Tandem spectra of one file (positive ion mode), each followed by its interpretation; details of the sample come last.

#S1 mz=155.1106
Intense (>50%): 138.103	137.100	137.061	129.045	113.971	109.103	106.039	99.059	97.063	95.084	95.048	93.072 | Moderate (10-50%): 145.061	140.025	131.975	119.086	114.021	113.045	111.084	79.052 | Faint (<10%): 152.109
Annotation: Neutral losses: H2O to 137.100. Fragments with one fitting formula: 93.072 C7H9+. RT = 109 s

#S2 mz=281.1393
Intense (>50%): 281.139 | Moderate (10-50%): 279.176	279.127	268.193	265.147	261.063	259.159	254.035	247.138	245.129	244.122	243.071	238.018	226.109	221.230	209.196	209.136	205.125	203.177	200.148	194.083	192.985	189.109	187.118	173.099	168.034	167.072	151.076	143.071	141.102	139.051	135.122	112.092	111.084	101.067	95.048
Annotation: Best ion formula, uncertain: C15H21O5+. The call may need more than this one scan. Much of the strong signal is not assigned to this ion. RT = 141 s

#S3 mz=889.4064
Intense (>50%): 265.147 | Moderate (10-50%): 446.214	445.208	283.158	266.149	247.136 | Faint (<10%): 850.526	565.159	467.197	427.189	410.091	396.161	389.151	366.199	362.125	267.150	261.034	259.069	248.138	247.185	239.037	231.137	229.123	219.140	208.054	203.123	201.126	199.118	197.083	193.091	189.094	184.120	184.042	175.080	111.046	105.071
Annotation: Best ion formula, uncertain: C42H65O20+. RT = 150 s.
Peak formulas, by exact mass: 427.189: C17H31O12+; 389.151: C17H25O10+; 283.158: C15H23O5+; 265.147: C15H21O4+; 259.069: C7H15O10+; 247.136: C15H19O3+; 229.123: C15H17O2+; 219.140: C14H19O2+; 197.083: C10H13O4+; 189.094: C12H13O2+; 111.046: C6H7O2+; 105.071: C8H9+

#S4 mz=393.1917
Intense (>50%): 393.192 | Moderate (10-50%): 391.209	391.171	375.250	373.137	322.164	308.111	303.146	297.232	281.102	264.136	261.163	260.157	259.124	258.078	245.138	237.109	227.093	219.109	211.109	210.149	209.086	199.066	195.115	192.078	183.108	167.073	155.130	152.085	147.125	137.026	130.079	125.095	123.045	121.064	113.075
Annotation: Best ion formula, uncertain: C19H30NaO7+. This ion alone may not settle the call. RT = 181 s

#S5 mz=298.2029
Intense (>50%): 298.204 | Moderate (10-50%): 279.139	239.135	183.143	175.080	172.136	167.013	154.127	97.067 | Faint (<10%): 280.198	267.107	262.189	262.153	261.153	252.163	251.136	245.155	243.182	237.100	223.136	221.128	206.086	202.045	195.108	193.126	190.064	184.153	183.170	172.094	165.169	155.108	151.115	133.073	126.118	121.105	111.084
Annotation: Best ion formula, uncertain: C16H28NO4+. This ion alone may not settle the call. RT = 228 s

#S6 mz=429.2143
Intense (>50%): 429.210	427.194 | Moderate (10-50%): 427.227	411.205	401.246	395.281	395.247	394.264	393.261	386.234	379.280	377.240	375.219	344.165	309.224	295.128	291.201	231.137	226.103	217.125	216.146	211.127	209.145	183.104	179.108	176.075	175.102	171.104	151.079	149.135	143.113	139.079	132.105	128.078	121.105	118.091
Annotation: Ranked ion formulas (unconfirmed): C23H27F2N4O2+ (score 0.18, explains 67%). Neutral losses: H2O to 411.205. Fragments with one fitting formula: 149.135 C11H17+. RT = 231 s

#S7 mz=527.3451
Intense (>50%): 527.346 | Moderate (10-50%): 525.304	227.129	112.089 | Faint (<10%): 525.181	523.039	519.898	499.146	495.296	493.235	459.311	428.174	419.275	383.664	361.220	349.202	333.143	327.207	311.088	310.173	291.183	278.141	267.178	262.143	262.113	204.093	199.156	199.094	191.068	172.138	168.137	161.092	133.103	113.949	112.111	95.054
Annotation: Fragments with one fitting formula: 161.092 C6H13N2O3+, 133.103 C10H13+. RT = 236 s

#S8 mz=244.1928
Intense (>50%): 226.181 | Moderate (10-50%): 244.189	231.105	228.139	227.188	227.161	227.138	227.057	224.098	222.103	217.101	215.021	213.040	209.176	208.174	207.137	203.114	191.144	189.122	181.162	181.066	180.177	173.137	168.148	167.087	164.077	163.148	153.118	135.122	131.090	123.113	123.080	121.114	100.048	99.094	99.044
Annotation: Composition C13H26NO3+; not identified further. Much of the strong signal is not assigned to this ion. RT = 251 s

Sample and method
Organism or sample type: Homo sapiens
Instrument: maXis
Preparation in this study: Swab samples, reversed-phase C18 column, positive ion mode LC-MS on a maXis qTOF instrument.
Material: swab, nose
Method: C18 column, positive mode, maXis
Project: Surferbiome Morocco
Tags: surferbiome, americangut
